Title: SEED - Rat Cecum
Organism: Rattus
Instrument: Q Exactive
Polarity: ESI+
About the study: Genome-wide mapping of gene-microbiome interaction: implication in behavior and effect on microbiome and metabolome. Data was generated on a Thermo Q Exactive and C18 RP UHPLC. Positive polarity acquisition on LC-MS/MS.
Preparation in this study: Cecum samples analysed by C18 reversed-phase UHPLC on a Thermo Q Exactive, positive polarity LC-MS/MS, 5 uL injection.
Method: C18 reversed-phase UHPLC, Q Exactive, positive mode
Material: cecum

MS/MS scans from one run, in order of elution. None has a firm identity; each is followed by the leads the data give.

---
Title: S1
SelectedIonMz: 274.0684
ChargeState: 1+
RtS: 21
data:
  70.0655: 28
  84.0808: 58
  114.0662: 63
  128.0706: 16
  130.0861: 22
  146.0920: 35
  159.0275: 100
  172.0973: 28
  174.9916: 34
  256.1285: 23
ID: Tentative composition C9H17KNO6+. This ion alone may not settle the call.

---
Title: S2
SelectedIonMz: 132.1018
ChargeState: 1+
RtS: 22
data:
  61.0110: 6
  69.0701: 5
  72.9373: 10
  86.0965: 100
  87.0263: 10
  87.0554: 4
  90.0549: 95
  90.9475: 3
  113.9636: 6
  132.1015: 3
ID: Ion C6H14NO2+, likely [M+H]+ of C6H13NO2; structure open. A better scan would help confirm this. (p = 0.92).
Assigned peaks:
- 132.1015 = C6H14NO2+ (precursor)
- 90.0549 = C3H8NO2+ loss of C3H6
- 86.0965 = C5H12N+ loss of CH2O2
- 69.0701 = C5H9+ loss of CH5NO2
Structure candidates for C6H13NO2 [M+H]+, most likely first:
- 2-(propan-2-ylamino)propanoic acid, CC(C)NC(C)C(=O)O, p=23%
- Leucine, CC(C)CC(N)C(=O)O, p=7%
- none of these, p=70%

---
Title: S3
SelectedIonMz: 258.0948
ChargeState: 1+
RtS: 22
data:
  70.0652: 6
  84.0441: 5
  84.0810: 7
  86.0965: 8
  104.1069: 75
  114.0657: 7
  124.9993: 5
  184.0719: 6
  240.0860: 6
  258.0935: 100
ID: Tentative composition C9H17NNaO6+. This ion alone may not settle the call. (p = 0.71).
Assigned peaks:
- 258.0935 = C9H17NNaO6+ (precursor)
- 104.1069 = C5H14NO+
- 86.0965 = C5H12N+
- 84.0810 = C5H10N+
- 84.0441 = C4H6NO+
- 70.0652 = C4H8N+

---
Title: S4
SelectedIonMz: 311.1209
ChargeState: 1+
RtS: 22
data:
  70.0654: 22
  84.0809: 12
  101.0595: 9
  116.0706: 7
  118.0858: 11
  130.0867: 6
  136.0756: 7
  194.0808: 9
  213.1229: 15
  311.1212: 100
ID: Tentative composition C12H20N2NaO6+. This ion alone may not settle the call. (p = 0.73).
Assigned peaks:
- 311.1212 = C12H20N2NaO6+ (precursor)
- 213.1229 = C10H17N2O3+ loss of C2H3NaO3
- 194.0808 = C10H12NO3+
- 136.0756 = C8H10NO+
- 130.0867 = C6H12NO2+
- 118.0858 = C5H12NO2+
- 116.0706 = C5H10NO2+
- 101.0595 = C5H9O2+
- 84.0809 = C5H10N+
- 70.0654 = C4H8N+

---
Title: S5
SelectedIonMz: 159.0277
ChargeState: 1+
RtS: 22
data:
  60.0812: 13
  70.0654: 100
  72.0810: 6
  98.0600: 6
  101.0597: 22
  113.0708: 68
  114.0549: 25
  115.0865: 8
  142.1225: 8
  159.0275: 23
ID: Ion formula C5H4N4NaO+; adduct and structure open. Possibly formed in the source. Some main peaks are unassigned, so the spectrum may be mixed.

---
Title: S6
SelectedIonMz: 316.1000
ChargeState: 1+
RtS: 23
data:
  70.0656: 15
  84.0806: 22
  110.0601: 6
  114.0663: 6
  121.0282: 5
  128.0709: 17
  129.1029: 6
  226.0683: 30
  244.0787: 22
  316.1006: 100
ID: [M+Na]+ of C11H19NO8, probably N-Acetylmuramic Acid, CC(=O)NC1C(O)OC(CO)C(O)C1OC(C)C(=O)O. (p = 0.81).
Assigned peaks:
- 316.1006 = C11H19NNaO8+ (precursor)
- 244.0787 = C8H15NNaO6+ loss of C3H4O2
- 226.0683 = C8H13NNaO5+ loss of C3H6O3
- 128.0709 = C6H10NO2+
- 121.0282 = C7H5O2+
- 110.0601 = C6H8NO+
- 84.0806 = C5H10N+
- 70.0656 = C4H8N+
Structure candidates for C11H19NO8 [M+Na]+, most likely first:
- N-Acetylmuramic Acid, CC(=O)NC1C(O)OC(CO)C(O)C1OC(C)C(=O)O, p=88%
- none of these, p=12%

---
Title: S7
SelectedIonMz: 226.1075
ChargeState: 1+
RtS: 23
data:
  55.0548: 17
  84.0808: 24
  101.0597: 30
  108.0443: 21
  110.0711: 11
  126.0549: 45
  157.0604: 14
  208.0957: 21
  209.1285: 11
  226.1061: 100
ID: Ion C11H16NO4+, likely [M+H]+ of C11H15NO4; structure open. (p = 0.82).
Assigned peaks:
- 226.1061 = C11H16NO4+ (precursor)
- 208.0957 = C11H14NO3+ loss of H2O
- 126.0549 = C6H8NO2+
- 108.0443 = C6H6NO+
- 101.0597 = C5H9O2+
- 84.0808 = C5H10N+
- 55.0548 = C4H7+

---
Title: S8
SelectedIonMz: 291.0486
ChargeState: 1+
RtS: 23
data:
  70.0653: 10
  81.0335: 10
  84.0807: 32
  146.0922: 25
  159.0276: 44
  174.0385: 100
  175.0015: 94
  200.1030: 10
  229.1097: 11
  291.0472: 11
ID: Tentatively Deoxyinosine, O=c1[nH]cnc2c1ncn2C1CC(O)C(CO)O1 (C10H12N4O4, [M+K]+). (p = 0.61).
Assigned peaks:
- 291.0472 = C10H12KN4O4+ (precursor)
- 174.0385 = C4H6N4O4+•
- 84.0807 = C5H10N+
- 81.0335 = C5H5O+
- 70.0653 = C4H8N+
Structure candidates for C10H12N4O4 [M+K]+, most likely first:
- Deoxyinosine, O=c1[nH]cnc2c1ncn2C1CC(O)C(CO)O1, p=61%
- none of these, p=39%
